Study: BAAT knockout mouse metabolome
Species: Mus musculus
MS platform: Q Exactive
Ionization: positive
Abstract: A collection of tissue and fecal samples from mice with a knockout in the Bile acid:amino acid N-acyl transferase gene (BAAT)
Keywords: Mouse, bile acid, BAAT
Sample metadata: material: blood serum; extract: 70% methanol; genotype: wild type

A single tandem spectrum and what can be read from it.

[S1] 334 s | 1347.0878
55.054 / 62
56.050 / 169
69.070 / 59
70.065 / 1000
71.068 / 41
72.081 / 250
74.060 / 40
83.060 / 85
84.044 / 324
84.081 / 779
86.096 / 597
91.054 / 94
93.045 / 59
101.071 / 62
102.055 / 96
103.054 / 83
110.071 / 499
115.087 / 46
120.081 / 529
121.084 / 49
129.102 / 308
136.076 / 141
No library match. No confident formula. Low-mass fragments fit 136.076 C8H10NO+, 129.102 C6H13N2O+, 120.081 C8H10N+, 110.071 C5H8N3+, 103.054 C8H7+, 102.055 C4H8NO2+, 101.071 C4H9N2O+, 93.045 C5H5N2+, 91.054 C7H7+, 86.096 C5H12N+, 84.081 C5H10N+, 84.044 C4H6NO+, 83.060 C4H7N2+, 72.081 C4H10N+, 70.065 C4H8N+, 69.070 C5H9+, 56.050 C3H6N+, 55.054 C4H7+. Commonly read as 120.081 (phenylalanine immonium), 110.071 (histidine immonium), 86.096 (leucine or isoleucine immonium), though other structures fit.
